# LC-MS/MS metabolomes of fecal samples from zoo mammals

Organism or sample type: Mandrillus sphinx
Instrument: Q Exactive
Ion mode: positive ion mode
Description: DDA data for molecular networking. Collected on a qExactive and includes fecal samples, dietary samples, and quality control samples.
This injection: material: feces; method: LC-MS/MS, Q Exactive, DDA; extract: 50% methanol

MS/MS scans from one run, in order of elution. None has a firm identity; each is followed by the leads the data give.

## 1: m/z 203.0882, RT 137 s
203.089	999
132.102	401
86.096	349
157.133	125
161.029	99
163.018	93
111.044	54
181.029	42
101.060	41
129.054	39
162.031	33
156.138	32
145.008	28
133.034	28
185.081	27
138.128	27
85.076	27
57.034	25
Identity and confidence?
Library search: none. No formula scored well. Small ions: 129.054 C6H9O3+.

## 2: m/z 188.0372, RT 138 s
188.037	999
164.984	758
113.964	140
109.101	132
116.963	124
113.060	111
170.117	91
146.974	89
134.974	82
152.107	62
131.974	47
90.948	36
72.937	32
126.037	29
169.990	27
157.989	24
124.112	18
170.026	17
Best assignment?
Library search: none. No formula scored well. Small ions: 113.060 C6H9O2+.

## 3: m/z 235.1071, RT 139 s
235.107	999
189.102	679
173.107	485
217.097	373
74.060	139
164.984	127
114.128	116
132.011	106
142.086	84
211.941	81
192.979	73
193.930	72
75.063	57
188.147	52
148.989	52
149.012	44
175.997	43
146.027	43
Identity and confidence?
Ion C12H15N2O3+, likely [M+H]+ of C12H14N2O3; structure open. Confidence 0.71.
Fragment ions: m/z 74.060 C3H8NO+; m/z 142.086 C7H12NO2+ (C5H3NO lost); m/z 173.107 C11H13N2+ (CH2O3 lost); m/z 189.102 C11H13N2O+ (CH2O2 lost); m/z 217.097 C12H13N2O2+ (H2O lost); m/z 235.107 precursor

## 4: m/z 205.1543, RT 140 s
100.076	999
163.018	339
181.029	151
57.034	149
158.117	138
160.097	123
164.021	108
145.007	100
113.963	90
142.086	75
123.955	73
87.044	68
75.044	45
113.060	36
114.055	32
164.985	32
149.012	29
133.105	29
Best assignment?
Best ion formula, uncertain: C9H21N2O3+. The call may need more than this one scan. Confidence 0.61.
Fragment ions: m/z 57.034 C3H5O+; m/z 75.044 C3H7O2+; m/z 87.044 C4H7O2+; m/z 100.076 C5H10NO+; m/z 142.086 C7H12NO2+ (C2H9NO lost); m/z 158.117 C8H16NO2+ (CH5NO lost); m/z 160.097 C7H14NO3+ (C2H7N lost)

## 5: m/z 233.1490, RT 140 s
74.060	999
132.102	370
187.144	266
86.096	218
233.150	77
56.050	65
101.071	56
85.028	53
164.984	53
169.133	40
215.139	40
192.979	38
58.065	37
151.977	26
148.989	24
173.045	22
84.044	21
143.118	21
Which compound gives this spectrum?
Ion C10H21N2O4+, likely [M+H]+ of C10H20N2O4; structure open. Likely class: Carboxylic acids and derivatives. Confidence 0.98.
Fragment ions: m/z 56.050 C3H6N+; m/z 74.060 C3H8NO+; m/z 85.028 C4H5O2+; m/z 86.096 C5H12N+; m/z 101.071 C4H9N2O+; m/z 132.102 C6H14NO2+; m/z 169.133 C9H17N2O+ (CH2O2 + H2O lost); m/z 187.144 C9H19N2O2+ (CH2O2 lost); m/z 215.139 C10H19N2O3+ (H2O lost); m/z 233.150 precursor
Possible structures for C10H20N2O4 [M+H]+ (probability): Threonylleucine, CC(C)CC(NC(=O)C(N)C(C)O)C(=O)O (30%); Thr-Ile, CCC(C)C(NC(=O)C(N)C(C)O)C(=O)O (10%); none of these (60%)

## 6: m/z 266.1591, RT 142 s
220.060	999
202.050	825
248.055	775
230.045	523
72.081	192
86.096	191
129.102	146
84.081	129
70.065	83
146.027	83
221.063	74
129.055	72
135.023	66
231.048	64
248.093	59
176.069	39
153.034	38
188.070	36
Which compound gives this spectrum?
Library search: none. No formula scored well. Losses from the precursor: C6H12O6 to 86.096. Small ions: 129.102 C6H13N2O+, 86.096 C5H12N+, 84.081 C5H10N+, 72.081 C4H10N+, 70.065 C4H8N+.

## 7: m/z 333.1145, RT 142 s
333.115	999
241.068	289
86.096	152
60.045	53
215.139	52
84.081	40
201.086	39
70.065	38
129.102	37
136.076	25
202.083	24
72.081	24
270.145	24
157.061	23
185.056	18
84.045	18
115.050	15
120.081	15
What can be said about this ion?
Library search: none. No formula scored well. Small ions: 129.102 C6H13N2O+, 120.081 C8H10N+, 115.050 C4H7N2O2+, 86.096 C5H12N+, 84.081 C5H10N+, 84.045 C4H6NO+, 72.081 C4H10N+, 70.065 C4H8N+, 60.045 C2H6NO+.

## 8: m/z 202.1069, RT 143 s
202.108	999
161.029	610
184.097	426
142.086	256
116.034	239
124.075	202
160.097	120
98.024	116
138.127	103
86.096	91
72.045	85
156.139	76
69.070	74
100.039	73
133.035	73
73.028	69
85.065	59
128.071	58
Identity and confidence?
[M+H-H2O]+ of C9H17NO5; best candidate, uncertain: pantothenic acid, CC(C)(CO)C(O)C(=O)NCCC(=O)O. Confidence 0.58.
Fragment ions: m/z 69.070 C5H9+; m/z 72.045 C3H6NO+; m/z 73.028 C3H5O2+; m/z 85.065 C5H9O+; m/z 86.096 C5H12N+; m/z 98.024 C4H4NO2+; m/z 100.039 C4H6NO2+; m/z 116.034 C4H6NO3+ (C5H10O lost); m/z 124.075 C7H10NO+ (C2H6O3 lost); m/z 128.071 C6H10NO2+ (C3H6O2 lost); m/z 142.086 C7H12NO2+ (C2H4O2 lost); m/z 160.097 C7H14NO3+ (C2H2O lost); m/z 184.097 C9H14NO3+ (H2O lost); m/z 202.108 precursor
Possible structures for C9H17NO5 [M+H-H2O]+ (probability): pantothenic acid, CC(C)(CO)C(O)C(=O)NCCC(=O)O (58%); none of these (42%)
